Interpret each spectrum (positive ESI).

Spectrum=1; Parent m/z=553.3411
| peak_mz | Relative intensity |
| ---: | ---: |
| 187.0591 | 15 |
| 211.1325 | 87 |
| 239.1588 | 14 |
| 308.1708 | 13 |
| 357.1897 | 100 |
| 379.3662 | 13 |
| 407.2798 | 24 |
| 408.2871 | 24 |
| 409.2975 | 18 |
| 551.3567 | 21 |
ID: Ion C28H50NaO9+, likely [M+Na]+ of C28H50O9; structure open. This scan alone may not settle the call. (p = 0.86). Elutes at 5.4 min.
Fragment ions: 409.2975 C24H41O5+
Chance of each structure for C28H50O9 [M+Na]+: 0.16 CCCCCCC=CCC(CC(=O)OC(CCCCCCC)CC(=O)O)OC1OC(C)C(O)C(O)C1O; 0.05 CCCCCCCC=CC(CC(=O)O)OC(=O)CC(CCCCCCC)OC1OC(C)C(O)C(O)C1O (in silico); 0.79 not listed

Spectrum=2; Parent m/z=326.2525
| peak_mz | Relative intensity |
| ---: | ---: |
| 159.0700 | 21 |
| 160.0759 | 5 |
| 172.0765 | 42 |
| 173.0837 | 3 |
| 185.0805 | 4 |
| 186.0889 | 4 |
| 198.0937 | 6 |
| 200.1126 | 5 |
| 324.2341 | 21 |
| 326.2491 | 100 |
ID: Ion C22H32NO+, likely [M+H]+ of C22H31NO; structure open. Elutes at 5.4 min.

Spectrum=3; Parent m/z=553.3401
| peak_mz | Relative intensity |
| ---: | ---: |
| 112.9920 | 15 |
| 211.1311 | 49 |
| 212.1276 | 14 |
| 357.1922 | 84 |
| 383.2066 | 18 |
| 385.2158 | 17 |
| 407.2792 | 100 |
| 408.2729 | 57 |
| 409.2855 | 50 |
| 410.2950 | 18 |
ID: Ion C28H50NaO9+, likely [M+Na]+ of C28H50O9; structure open. This scan alone may not settle the call. (p = 0.85). Elutes at 5.4 min.
Fragment ions: 385.2158 C18H34NaO7+
Chance of each structure for C28H50O9 [M+Na]+: 0.16 CCCCCCC=CCC(CC(=O)OC(CCCCCCC)CC(=O)O)OC1OC(C)C(O)C(O)C1O; 0.05 CCCCCCCC=CC(CC(=O)O)OC(=O)CC(CCCCCCC)OC1OC(C)C(O)C(O)C1O (in silico); 0.79 not listed

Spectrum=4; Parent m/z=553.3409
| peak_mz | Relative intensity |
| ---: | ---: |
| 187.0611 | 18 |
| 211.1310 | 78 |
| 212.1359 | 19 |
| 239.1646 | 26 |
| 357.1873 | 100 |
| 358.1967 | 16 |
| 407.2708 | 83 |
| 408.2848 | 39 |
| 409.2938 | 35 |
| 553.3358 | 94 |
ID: Ion C28H50NaO9+, likely [M+Na]+ of C28H50O9; structure open. This scan alone may not settle the call. (p = 0.81). Elutes at 5.4 min.
Fragment ions: 187.0611 C8H11O5+; 239.1646 C14H23O3+; 553.3358 C28H50NaO9+ (precursor)
Chance of each structure for C28H50O9 [M+Na]+: 0.16 CCCCCCC=CCC(CC(=O)OC(CCCCCCC)CC(=O)O)OC1OC(C)C(O)C(O)C1O; 0.05 CCCCCCCC=CC(CC(=O)O)OC(=O)CC(CCCCCCC)OC1OC(C)C(O)C(O)C1O (in silico); 0.79 not listed

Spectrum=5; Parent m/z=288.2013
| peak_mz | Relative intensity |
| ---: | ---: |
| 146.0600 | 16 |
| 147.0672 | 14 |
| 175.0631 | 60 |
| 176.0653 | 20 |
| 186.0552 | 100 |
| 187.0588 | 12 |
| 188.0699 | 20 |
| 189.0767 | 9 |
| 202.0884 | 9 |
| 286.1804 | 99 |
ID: Reads as calcium adduct ion (CaC17H30N+). (p = 0.56). Elutes at 5.5 min.

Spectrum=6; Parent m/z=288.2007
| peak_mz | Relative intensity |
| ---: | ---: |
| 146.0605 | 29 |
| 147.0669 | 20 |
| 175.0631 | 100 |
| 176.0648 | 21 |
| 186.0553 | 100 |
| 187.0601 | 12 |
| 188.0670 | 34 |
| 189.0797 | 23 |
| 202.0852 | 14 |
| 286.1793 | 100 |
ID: Reads as calcium adduct ion (CaC17H30N+). (p = 0.56). Elutes at 5.5 min.

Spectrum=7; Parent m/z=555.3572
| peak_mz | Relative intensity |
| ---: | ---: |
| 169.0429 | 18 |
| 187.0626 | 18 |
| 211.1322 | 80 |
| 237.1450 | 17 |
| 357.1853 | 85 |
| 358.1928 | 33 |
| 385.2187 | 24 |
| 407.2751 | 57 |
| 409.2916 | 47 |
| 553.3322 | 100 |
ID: Ion C28H52NaO9+, likely [M+Na]+ of C28H52O9; structure open. This scan alone may not settle the call. (p = 0.79). Elutes at 5.5 min.
Fragment ions: 237.1450 C12H22NaO3+; 357.1853 C16H30NaO7+; 407.2751 C22H40NaO5+; 409.2916 C22H42NaO5+
Chance of each structure for C28H52O9 [M+Na]+: 0.30 CCCCCCCCCC(CC(=O)O)OC(=O)CC(CCCCCCC)OC1OC(C)C(O)C(O)C1O; 0.10 CCCCCCCCCC(CC(=O)OC(CCCCCCC)CC(=O)O)OC1OC(C)C(O)C(O)C1O; 0.60 not listed

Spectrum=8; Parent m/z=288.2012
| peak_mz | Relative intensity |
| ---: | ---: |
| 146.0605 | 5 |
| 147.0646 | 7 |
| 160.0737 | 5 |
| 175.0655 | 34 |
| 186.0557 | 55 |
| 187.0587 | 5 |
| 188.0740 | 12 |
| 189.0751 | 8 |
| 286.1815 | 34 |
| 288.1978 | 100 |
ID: Reads as calcium adduct ion (CaC17H30N+). (p = 0.56). Elutes at 5.5 min.

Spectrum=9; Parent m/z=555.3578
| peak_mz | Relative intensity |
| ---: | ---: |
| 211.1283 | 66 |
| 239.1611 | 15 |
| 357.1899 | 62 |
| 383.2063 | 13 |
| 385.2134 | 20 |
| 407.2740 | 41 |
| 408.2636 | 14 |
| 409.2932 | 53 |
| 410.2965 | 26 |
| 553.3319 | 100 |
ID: Ion C28H52NaO9+, likely [M+Na]+ of C28H52O9; structure open. This scan alone may not settle the call. (p = 0.79). Elutes at 5.5 min.
Fragment ions: 211.1283 C10H20NaO3+; 239.1611 C12H24NaO3+; 383.2063 C18H32NaO7+; 407.2740 C22H40NaO5+; 409.2932 C22H42NaO5+
Chance of each structure for C28H52O9 [M+Na]+: 0.30 CCCCCCCCCC(CC(=O)O)OC(=O)CC(CCCCCCC)OC1OC(C)C(O)C(O)C1O; 0.10 CCCCCCCCCC(CC(=O)OC(CCCCCCC)CC(=O)O)OC1OC(C)C(O)C(O)C1O; 0.60 not listed

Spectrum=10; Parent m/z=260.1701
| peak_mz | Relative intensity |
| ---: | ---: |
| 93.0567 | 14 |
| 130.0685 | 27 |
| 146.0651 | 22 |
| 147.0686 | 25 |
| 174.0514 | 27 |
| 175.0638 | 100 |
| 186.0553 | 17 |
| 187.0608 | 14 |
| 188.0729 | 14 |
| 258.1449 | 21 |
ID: Reads as calcium adduct ion (CaC15H26N+). This scan alone may not settle the call. (p = 0.70). Elutes at 5.5 min.

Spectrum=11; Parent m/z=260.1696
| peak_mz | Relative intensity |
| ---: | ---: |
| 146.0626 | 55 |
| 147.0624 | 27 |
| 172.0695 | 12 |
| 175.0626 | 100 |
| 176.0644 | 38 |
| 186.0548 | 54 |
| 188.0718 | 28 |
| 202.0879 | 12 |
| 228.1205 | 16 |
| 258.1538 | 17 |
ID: Reads as calcium adduct ion (CaC15H26N+). This scan alone may not settle the call. (p = 0.67). Elutes at 5.6 min.

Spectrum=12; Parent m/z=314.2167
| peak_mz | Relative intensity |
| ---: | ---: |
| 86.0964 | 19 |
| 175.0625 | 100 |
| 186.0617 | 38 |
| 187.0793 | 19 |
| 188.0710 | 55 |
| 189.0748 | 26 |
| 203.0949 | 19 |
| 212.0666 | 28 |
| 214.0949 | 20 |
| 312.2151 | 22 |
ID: Likely metal adduct ion. This scan alone may not settle the call. (p = 0.65). Elutes at 5.6 min.

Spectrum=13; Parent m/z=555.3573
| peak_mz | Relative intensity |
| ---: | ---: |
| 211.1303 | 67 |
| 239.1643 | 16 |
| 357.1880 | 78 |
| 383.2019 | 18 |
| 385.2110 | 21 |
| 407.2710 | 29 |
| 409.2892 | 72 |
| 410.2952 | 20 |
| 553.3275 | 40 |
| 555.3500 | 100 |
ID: [M+Na]+ of C28H52O9; a weak lead is CCCCCCCCCC(CC(=O)O)OC(=O)CC(CCCCCCC)OC1OC(C)C(O)C(O)C1O or something close to it. This scan alone may not settle the call. (p = 0.51). Elutes at 5.6 min.
Fragment ions: 383.2019 C18H32NaO7+; 409.2892 C22H42NaO5+; 555.3500 C28H52NaO9+ (precursor)
Chance of each structure for C28H52O9 [M+Na]+: 0.34 CCCCCCCCCC(CC(=O)O)OC(=O)CC(CCCCCCC)OC1OC(C)C(O)C(O)C1O; 0.11 CCCCCCCCCC(CC(=O)OC(CCCCCCC)CC(=O)O)OC1OC(C)C(O)C(O)C1O; 0.55 not listed

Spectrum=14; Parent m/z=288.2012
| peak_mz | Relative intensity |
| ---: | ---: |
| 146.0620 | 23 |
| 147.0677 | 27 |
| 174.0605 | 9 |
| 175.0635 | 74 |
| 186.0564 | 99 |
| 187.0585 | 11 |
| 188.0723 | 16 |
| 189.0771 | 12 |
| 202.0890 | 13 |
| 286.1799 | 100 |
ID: Reads as calcium adduct ion (CaC17H30N+). (p = 0.56). Elutes at 5.6 min.

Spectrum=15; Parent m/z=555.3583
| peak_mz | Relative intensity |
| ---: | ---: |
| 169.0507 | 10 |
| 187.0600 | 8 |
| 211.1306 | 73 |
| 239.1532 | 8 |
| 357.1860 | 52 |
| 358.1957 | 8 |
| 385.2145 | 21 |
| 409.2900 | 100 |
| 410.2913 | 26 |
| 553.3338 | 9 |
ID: [M+Na]+ of C28H52O9; a weak lead is CCCCCCCCCC(CC(=O)O)OC(=O)CC(CCCCCCC)OC1OC(C)C(O)C(O)C1O or something close to it. Likely class: Fatty Acyls. (p = 0.51). Elutes at 5.7 min.
Fragment ions: 169.0507 C8H9O4+; 187.0600 C8H11O5+; 357.1860 C16H30NaO7+; 409.2900 C22H42NaO5+
Chance of each structure for C28H52O9 [M+Na]+: 0.41 CCCCCCCCCC(CC(=O)O)OC(=O)CC(CCCCCCC)OC1OC(C)C(O)C(O)C1O; 0.14 CCCCCCCCCC(CC(=O)OC(CCCCCCC)CC(=O)O)OC1OC(C)C(O)C(O)C1O; 0.45 not listed

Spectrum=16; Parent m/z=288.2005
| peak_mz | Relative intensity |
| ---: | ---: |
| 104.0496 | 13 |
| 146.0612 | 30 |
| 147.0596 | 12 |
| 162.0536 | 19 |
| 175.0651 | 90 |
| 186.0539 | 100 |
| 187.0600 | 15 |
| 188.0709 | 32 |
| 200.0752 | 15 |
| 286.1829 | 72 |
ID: Reads as magnesium adduct ion (MgC14H29N2ONa+). (p = 0.58). Elutes at 5.7 min.

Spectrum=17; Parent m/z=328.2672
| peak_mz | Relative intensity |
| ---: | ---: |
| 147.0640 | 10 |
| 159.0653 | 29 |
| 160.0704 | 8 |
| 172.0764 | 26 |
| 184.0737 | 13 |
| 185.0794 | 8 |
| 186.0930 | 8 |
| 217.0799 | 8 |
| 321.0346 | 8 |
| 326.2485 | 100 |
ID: Ion formula probably C22H34NO+. This scan alone may not settle the call. Elutes at 5.7 min.

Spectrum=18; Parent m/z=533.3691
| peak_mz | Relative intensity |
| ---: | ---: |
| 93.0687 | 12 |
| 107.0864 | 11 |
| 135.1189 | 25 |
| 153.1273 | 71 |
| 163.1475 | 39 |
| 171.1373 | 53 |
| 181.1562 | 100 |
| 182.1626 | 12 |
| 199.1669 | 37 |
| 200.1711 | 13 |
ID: The ion is C28H53O9+. (p = 0.98). Elutes at 5.7 min.
Fragment ions: 93.0687 C7H9+; 107.0864 C8H11+; 153.1273 C10H17O+; 163.1475 C12H19+; 171.1373 C10H19O2+; 199.1669 C12H23O2+

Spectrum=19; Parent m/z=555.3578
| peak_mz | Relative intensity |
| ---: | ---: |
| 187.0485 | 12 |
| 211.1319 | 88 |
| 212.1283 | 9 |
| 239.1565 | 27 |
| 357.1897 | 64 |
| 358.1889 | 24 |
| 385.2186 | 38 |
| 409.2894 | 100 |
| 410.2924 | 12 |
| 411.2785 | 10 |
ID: [M+Na]+ of C28H52O9; a weak lead is CCCCCCCCCC(CC(=O)O)OC(=O)CC(CCCCCCC)OC1OC(C)C(O)C(O)C1O or something close to it. Likely class: Fatty Acyls. (p = 0.51). Elutes at 5.7 min.
Fragment ions: 409.2894 C22H42NaO5+; 411.2785 C23H39O6+
Chance of each structure for C28H52O9 [M+Na]+: 0.41 CCCCCCCCCC(CC(=O)O)OC(=O)CC(CCCCCCC)OC1OC(C)C(O)C(O)C1O; 0.14 CCCCCCCCCC(CC(=O)OC(CCCCCCC)CC(=O)O)OC1OC(C)C(O)C(O)C1O; 0.45 not listed

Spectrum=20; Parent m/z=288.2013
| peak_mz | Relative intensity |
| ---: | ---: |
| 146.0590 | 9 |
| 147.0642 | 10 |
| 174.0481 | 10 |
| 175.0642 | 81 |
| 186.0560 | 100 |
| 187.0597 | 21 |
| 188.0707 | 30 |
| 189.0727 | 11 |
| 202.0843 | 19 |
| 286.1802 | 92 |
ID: Reads as calcium adduct ion (CaC17H30N+). (p = 0.56). Elutes at 5.7 min.

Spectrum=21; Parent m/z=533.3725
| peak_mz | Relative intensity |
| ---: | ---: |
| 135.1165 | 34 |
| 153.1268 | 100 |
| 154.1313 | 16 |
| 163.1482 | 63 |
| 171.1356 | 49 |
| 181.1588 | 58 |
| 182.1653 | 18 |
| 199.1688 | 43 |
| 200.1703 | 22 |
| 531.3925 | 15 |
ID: [M+H]+ of C28H52O9; a weak lead is CCCCCCCCCC(CC(=O)OC(CCCCCCC)CC(=O)O)OC1OC(C)C(O)C(O)C1O or something close to it. (p = 0.52). Elutes at 5.7 min.
Fragment ions: 135.1165 C10H15+; 153.1268 C10H17O+; 163.1482 C12H19+; 181.1588 C12H21O+; 199.1688 C12H23O2+
Chance of each structure for C28H52O9 [M+H]+: 0.26 CCCCCCCCCC(CC(=O)OC(CCCCCCC)CC(=O)O)OC1OC(C)C(O)C(O)C1O; 0.18 CCCCCCCCCC(CC(=O)O)OC(=O)CC(CCCCCCC)OC1OC(C)C(O)C(O)C1O; 0.56 not listed

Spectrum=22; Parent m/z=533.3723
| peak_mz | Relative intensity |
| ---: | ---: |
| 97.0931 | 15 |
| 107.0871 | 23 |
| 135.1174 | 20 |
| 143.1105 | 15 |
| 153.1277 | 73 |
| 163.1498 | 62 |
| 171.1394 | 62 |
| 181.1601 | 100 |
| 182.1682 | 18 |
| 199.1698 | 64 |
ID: [M+H]+ of C28H52O9; a weak lead is CCCCCCCCCC(CC(=O)OC(CCCCCCC)CC(=O)O)OC1OC(C)C(O)C(O)C1O or something close to it. (p = 0.52). Elutes at 5.8 min.
Fragment ions: 107.0871 C8H11+; 135.1174 C10H15+; 153.1277 C10H17O+; 163.1498 C12H19+; 171.1394 C10H19O2+; 181.1601 C12H21O+; 199.1698 C12H23O2+
Chance of each structure for C28H52O9 [M+H]+: 0.26 CCCCCCCCCC(CC(=O)OC(CCCCCCC)CC(=O)O)OC1OC(C)C(O)C(O)C1O; 0.18 CCCCCCCCCC(CC(=O)O)OC(=O)CC(CCCCCCC)OC1OC(C)C(O)C(O)C1O; 0.56 not listed

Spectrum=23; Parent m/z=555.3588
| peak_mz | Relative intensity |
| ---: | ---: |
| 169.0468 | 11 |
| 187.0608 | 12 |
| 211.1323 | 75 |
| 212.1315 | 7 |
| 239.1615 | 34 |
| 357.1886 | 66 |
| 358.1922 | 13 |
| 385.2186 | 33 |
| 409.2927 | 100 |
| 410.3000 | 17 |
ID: [M+Na]+ of C28H52O9; a weak lead is CCCCCCCCCC(CC(=O)O)OC(=O)CC(CCCCCCC)OC1OC(C)C(O)C(O)C1O or something close to it. (p = 0.52). Elutes at 5.8 min.
Fragment ions: 169.0468 C6H10NaO4+; 187.0608 C8H11O5+; 409.2927 C22H42NaO5+
Chance of each structure for C28H52O9 [M+Na]+: 0.40 CCCCCCCCCC(CC(=O)O)OC(=O)CC(CCCCCCC)OC1OC(C)C(O)C(O)C1O; 0.15 CCCCCCCCCC(CC(=O)OC(CCCCCCC)CC(=O)O)OC1OC(C)C(O)C(O)C1O; 0.45 not listed

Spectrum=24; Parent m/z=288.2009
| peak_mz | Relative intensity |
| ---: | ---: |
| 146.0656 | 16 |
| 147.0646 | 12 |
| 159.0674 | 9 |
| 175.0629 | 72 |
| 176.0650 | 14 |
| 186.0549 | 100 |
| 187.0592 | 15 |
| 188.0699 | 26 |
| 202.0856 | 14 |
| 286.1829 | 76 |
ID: Reads as magnesium adduct ion (MgC14H29N2ONa+). (p = 0.58). Elutes at 5.8 min.

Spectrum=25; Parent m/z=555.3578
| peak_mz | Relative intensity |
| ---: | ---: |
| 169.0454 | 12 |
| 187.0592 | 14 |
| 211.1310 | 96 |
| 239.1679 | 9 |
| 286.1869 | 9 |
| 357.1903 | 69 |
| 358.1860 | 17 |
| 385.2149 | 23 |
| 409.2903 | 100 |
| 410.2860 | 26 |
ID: [M+Na]+ of C28H52O9; a weak lead is CCCCCCCCCC(CC(=O)O)OC(=O)CC(CCCCCCC)OC1OC(C)C(O)C(O)C1O or something close to it. (p = 0.51). Elutes at 5.8 min.
Fragment ions: 169.0454 C6H10NaO4+; 409.2903 C22H42NaO5+
Chance of each structure for C28H52O9 [M+Na]+: 0.40 CCCCCCCCCC(CC(=O)O)OC(=O)CC(CCCCCCC)OC1OC(C)C(O)C(O)C1O; 0.15 CCCCCCCCCC(CC(=O)OC(CCCCCCC)CC(=O)O)OC1OC(C)C(O)C(O)C1O; 0.45 not listed

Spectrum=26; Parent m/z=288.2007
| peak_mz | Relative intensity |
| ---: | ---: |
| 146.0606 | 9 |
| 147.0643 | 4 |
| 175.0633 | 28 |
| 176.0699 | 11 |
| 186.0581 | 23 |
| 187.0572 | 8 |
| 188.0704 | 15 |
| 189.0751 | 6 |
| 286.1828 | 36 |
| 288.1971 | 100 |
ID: Reads as calcium adduct ion (CaC17H30N+). (p = 0.56). Elutes at 5.8 min.

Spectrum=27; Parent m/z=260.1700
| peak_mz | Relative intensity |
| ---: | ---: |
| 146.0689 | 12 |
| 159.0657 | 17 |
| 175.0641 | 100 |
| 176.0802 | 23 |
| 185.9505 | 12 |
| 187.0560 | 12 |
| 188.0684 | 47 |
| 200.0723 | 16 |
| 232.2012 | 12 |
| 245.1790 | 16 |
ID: Reads as calcium adduct ion (CaC15H26N+). This scan alone may not settle the call. (p = 0.71). Elutes at 5.9 min.

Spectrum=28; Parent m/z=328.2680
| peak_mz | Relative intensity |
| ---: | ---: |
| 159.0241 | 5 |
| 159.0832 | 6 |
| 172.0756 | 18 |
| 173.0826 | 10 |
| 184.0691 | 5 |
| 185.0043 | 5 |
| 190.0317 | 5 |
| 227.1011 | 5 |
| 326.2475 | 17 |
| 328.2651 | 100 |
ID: Ion formula probably C22H34NO+. This scan alone may not settle the call. Elutes at 5.9 min.

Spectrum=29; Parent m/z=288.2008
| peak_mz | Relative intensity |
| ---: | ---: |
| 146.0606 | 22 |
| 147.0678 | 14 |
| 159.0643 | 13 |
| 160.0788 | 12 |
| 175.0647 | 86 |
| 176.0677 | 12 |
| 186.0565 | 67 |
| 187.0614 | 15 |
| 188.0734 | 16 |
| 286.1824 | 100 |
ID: Reads as calcium adduct ion (CaC17H30N+). (p = 0.56). Elutes at 5.9 min.

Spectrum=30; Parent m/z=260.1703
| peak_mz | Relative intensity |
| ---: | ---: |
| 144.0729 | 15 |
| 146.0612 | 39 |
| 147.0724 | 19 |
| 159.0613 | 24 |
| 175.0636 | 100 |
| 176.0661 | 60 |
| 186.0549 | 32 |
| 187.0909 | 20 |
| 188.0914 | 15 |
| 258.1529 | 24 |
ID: Reads as calcium adduct ion (CaC15H26N+). This scan alone may not settle the call. (p = 0.73). Elutes at 5.9 min.

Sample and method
Sample origin: Pseudomonas aeruginosa
Instrument: microTOF LC
Study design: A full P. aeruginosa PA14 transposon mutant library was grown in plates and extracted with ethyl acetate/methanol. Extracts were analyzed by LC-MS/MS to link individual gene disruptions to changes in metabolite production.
Extract: ethyl acetate/methanol
Strain: PA14
Genotype: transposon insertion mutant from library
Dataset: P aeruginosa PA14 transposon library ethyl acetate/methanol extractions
